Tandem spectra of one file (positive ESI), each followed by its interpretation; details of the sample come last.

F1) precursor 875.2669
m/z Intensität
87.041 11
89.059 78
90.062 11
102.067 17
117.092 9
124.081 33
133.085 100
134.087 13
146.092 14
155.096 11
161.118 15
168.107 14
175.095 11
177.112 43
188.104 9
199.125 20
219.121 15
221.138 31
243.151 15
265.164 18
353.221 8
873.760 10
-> Fragments with one fitting formula: 117.092 C6H13O2+, 89.059 C4H9O2+. Observed at 258 s.

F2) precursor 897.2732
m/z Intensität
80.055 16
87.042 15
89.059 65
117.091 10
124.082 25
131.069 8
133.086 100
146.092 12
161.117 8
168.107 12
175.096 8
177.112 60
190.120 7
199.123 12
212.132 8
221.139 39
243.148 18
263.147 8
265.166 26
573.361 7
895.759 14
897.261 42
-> Fragments with one fitting formula: 146.092 C5H12N3O2+, 89.059 C4H9O2+. Observed at 258 s.

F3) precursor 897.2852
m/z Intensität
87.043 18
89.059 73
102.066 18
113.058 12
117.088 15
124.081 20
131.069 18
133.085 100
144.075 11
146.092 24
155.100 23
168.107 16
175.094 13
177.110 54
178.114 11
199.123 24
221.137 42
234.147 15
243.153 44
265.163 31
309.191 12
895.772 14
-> Fragments with one fitting formula: 89.059 C4H9O2+, 87.043 C4H7O2+. Observed at 259 s.

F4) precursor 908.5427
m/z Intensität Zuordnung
80.054 13
87.042 9
89.059 85 C4H9O2+
102.067 18
117.090 16 C6H13O2+
124.079 27
133.085 100 C6H13O3+
134.089 9
144.077 11
161.117 12 C8H17O3+
166.091 9
168.107 10
177.111 43
190.121 14
199.126 11
212.131 11
219.122 8 C10H19O5+
221.135 35
243.153 12
265.164 16 C12H25O6+
905.776 9
907.018 13
-> Best ion formula, uncertain: C48H78NO15+. A better scan would help confirm this. Observed at 259 s.

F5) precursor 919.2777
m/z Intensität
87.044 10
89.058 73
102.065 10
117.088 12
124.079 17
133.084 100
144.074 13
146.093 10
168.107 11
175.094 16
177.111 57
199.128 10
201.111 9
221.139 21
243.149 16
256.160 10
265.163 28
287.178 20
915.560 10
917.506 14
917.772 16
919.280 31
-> Fragments with one fitting formula: 102.065 C3H8N3O+, 87.044 C4H7O2+. Observed at 259 s.

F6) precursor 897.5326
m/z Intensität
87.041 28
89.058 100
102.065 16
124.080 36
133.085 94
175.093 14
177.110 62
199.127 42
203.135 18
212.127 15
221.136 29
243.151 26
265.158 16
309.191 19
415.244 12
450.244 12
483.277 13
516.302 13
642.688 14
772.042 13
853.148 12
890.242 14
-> Fragments with one fitting formula: 102.065 C3H8N3O+. Observed at 260 s.

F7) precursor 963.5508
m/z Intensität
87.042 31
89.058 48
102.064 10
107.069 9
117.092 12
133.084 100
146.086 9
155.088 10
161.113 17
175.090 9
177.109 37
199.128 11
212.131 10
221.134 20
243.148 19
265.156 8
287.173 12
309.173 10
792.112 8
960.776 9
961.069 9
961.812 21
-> Fragments with one fitting formula: 117.092 C6H13O2+, 107.069 C4H11O3+. Observed at 261 s.

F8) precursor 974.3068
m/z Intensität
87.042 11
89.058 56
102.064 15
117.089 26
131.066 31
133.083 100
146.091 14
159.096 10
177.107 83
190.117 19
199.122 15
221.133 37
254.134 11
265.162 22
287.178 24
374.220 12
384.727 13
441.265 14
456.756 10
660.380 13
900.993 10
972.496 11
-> Fragments with one fitting formula: 146.091 C5H12N3O2+, 89.058 C4H9O2+. Observed at 262 s.

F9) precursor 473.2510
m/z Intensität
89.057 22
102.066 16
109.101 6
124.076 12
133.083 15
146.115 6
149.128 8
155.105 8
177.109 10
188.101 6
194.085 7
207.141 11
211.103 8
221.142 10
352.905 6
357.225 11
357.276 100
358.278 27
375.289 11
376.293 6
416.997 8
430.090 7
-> Fragments with one fitting formula: 149.128 C6H17N2O2+, 109.101 C8H13+. Observed at 264 s.

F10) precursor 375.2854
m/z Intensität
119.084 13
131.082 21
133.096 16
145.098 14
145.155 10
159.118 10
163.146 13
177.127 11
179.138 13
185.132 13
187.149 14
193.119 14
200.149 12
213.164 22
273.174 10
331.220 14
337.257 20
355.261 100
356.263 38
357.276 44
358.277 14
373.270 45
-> Losses from the precursor: H2O to 357.276. Candidate ion formulas, none certain: C19H39N2O5+ (score 0.72, explains 73%). Top candidate: [M+H]+ of C19H38N2O5. If C19H39N2O5+: main product ions: 357.276 C19H37N2O4+, 331.220 C16H31N2O5+, 213.164 C16H21+, 193.119 C7H17N2O4+, 187.149 C14H19+, 185.132 C14H17+, 179.138 C7H19N2O3+, 177.127 C12H17O+, 159.118 C12H15+, 145.098 C6H13N2O2+, 133.096 C5H13N2O2+, 131.082 C5H11N2O2+, 119.084 C9H11+. Observed at 265 s.

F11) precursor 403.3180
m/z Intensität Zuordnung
119.085 6 C9H11+
129.090 6 C7H13O2+
134.104 4
145.099 12
147.116 8 C11H15+
149.133 5 C11H17+
161.129 8
173.131 4
183.116 5 C14H15+
227.176 4
253.198 6
255.210 9 C19H27+
337.117 4
341.235 4
341.273 4
349.293 8
367.303 11
368.301 8
385.309 100 C26H41O2+ (H2O lost)
386.310 38
387.318 5
403.317 48 precursor
-> Ion formula C26H43O3+; adduct and structure open. A better scan would help confirm this. Observed at 267 s.

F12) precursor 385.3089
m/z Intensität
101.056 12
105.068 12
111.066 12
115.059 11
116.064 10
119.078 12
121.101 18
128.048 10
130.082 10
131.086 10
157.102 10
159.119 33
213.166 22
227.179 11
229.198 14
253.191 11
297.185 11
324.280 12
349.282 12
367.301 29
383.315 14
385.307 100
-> Best ion formula, uncertain: C26H41O2+. A better scan would help confirm this. Observed at 267 s.

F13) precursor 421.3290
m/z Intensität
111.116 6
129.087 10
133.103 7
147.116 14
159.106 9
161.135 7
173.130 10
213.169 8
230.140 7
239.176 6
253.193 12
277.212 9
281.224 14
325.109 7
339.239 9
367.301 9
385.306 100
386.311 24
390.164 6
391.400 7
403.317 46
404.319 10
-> Ion formula C26H45O4+; adduct and structure open. A better scan would help confirm this. Observed at 267 s.

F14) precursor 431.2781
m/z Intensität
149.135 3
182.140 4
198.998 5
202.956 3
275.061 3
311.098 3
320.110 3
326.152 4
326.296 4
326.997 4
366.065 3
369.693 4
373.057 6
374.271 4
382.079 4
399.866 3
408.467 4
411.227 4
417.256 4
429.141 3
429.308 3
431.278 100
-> Ion formula C24H40NaO5+; adduct and structure open. A better scan would help confirm this. Observed at 271 s.

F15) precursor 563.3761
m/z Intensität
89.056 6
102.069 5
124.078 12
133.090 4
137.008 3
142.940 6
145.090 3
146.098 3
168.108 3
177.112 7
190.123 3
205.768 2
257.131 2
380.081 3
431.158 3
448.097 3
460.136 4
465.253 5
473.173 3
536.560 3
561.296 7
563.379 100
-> Ion formula C27H56NaO10+; adduct and structure open. Another ion of the same compound would help confirm this. Observed at 274 s.

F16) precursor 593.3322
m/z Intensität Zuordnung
89.059 35
102.070 13
124.080 7
133.089 22
144.080 10 C10H10N+
155.100 16
164.069 9
166.089 8
180.103 100 C10H14NO2+
212.135 8
303.173 72
304.175 9
321.271 8
343.167 53
344.163 10
356.082 7
381.325 8
468.243 13
555.267 14
573.231 10
573.284 13
591.312 28
-> Tentatively Urobilinogen, CCC1=C(C)C(Cc2[nH]c(Cc3[nH]c(CC4NC(=O)C(C)=C4CC)c(C)c3CCC(=O)O)c(CCC(=O)O)c2C)NC1=O (C33H44N4O6, [M+H]+). Likely class: Tetrapyrroles and derivatives. Observed at 276 s.
Possible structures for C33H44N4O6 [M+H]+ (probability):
  Urobilinogen, CCC1=C(C)C(Cc2[nH]c(Cc3[nH]c(CC4NC(=O)C(C)=C4CC)c(C)c3CCC(=O)O)c(CCC(=O)O)c2C)NC1=O 53%
  CCC1=C(C)C(Cc2[nH]c(Cc3[nH]c(CC4NC(=O)C(CC)=C4C)c(C)c3CCC(=O)O)c(CCC(=O)O)c2C)NC1=O 8%
  not listed 39%

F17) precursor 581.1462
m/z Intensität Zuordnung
102.067 9 C3H8N3O+
124.081 12
133.086 8
190.117 7
275.977 8
277.980 7
295.961 11
297.122 8
321.978 23 C12H8N3O2S3+
339.001 16
423.041 100 C20H15N4OS3+
424.043 27
425.037 18
440.067 53 C20H18N5OS3+
441.065 7
442.074 5
450.053 9 C21H16N5OS3+
451.031 8
468.061 74 C21H18N5O2S3+
469.069 21 C23H21N2O3S3+
470.061 9
581.145 56 precursor
-> [M+H]+ of C27H28N6O3S3; a weak lead is Bathiapeptide A2, CCC(C)C1NC(=O)C(Cc2ccccc2)NC(=O)c2csc(n2)-c2csc(n2)-c2csc(n2)C(C)NC1=O or something close to it. Likely class: Carboxylic acids and derivatives. Observed at 278 s.
Possible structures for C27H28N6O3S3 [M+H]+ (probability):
  Bathiapeptide A2, CCC(C)C1NC(=O)C(Cc2ccccc2)NC(=O)c2csc(n2)-c2csc(n2)-c2csc(n2)C(C)NC1=O 31%
  not listed 69%

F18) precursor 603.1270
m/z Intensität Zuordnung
133.085 2
146.093 1
147.098 1
177.113 2
180.104 2
300.977 3
327.987 2
370.990 1
371.016 1
372.005 4
385.030 6
386.025 1
387.015 2
399.038 2
412.036 2
413.030 2
414.053 1
455.043 1
483.070 1
484.080 2
575.132 1 C26H28N6NaO2S3+ (CO lost)
603.128 100 precursor
-> [M+Na]+ of C27H28N6O3S3; a weak lead is Bathiapeptide A2, CCC(C)C1NC(=O)C(Cc2ccccc2)NC(=O)c2csc(n2)-c2csc(n2)-c2csc(n2)C(C)NC1=O or something close to it. Likely class: Carboxylic acids and derivatives. Another ion of the same compound would help confirm this. Observed at 280 s.

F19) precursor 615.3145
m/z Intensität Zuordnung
133.086 10
136.922 4
146.059 6
146.094 6 C8H13NNa+
147.068 6
172.944 4
180.103 5 C10H14NO2+
202.085 53 C10H13NNaO2+
279.138 5
303.167 12
313.151 80
314.162 14
325.155 38
365.134 6 C20H22NaO5+
366.146 6
368.168 5
413.245 8
490.230 13
493.188 5
498.252 5
511.205 12
615.316 100 precursor
-> Tentatively Urobilinogen, CCC1=C(C)C(Cc2[nH]c(Cc3[nH]c(CC4NC(=O)C(C)=C4CC)c(C)c3CCC(=O)O)c(CCC(=O)O)c2C)NC1=O (C33H44N4O6, [M+Na]+). Likely class: Tetrapyrroles and derivatives. Observed at 281 s.
Possible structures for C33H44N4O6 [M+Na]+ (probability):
  Urobilinogen, CCC1=C(C)C(Cc2[nH]c(Cc3[nH]c(CC4NC(=O)C(C)=C4CC)c(C)c3CCC(=O)O)c(CCC(=O)O)c2C)NC1=O 63%
  CCC1=C(C)C(Cc2[nH]c(Cc3[nH]c(CC4NC(=O)C(CC)=C4C)c(C)c3CCC(=O)O)c(CCC(=O)O)c2C)NC1=O 9%
  not listed 28%

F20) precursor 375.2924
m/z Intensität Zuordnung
132.005 9
133.102 8 C10H13+
151.114 8
159.115 10
161.130 14
175.148 9 C13H19+
177.131 9
195.139 12 C12H19O2+
201.157 13
249.030 9
269.061 9
274.152 9
279.231 9 C18H31O2+ (C6H8O lost)
296.959 12
301.219 12 C20H29O2+ (C4H10O lost)
321.259 8 C24H33+ (3 H2O lost)
331.124 8
357.281 100 C24H37O2+ (H2O lost)
358.295 20
373.157 10
373.263 17
375.288 9 precursor
-> Best ion formula, uncertain: C24H39O3+. Likely class: Steroids and steroid derivatives. Observed at 282 s.

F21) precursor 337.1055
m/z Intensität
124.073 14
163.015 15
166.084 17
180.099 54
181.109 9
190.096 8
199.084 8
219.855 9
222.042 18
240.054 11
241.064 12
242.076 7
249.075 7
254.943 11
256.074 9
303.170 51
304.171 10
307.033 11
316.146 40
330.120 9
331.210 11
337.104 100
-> Ion formula C18H18NaO5+; adduct and structure open. Another ion of the same compound would help confirm this. Observed at 283 s.

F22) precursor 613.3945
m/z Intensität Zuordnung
127.111 11 C8H15O+
141.016 9
146.096 8
147.119 5
149.132 6 C11H17+
161.133 6 C12H17+
178.165 6
201.166 7
215.179 5 C16H23+
225.167 5
365.319 18
366.324 10
383.331 100 C27H43O+
384.331 36
401.346 17
413.235 9 C18H37O10+
432.230 6
511.208 7
541.357 8 C33H49O6+ (H8O4 lost)
559.362 12 C33H51O7+ (3 H2O lost)
577.371 12 C33H53O8+ (2 H2O lost)
611.851 5
-> Likely formula C33H56O10 ([M+H]+, ion C33H57O10+). A better scan would help confirm this. Observed at 289 s.
Possible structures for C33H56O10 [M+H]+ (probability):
  cholestane-3,7,12,25-tetrol-3-glucuronide, CC(CCCC(C)(C)O)C1CCC2C3C(O)CC4CC(OC5OC(C(=O)O)C(O)C(O)C5O)CCC4(C)C3CC(O)C12C 18%
  not listed 82%

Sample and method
Organism or sample type: Homo sapiens
MS platform: impact
Run details: method: C18 reverse phase, ESI positive, Maxis Impact HD; material: feces; time: day 2; clinical group: healthy; extract: ethanol-water (9:1)
Project: Malawi Legume Study
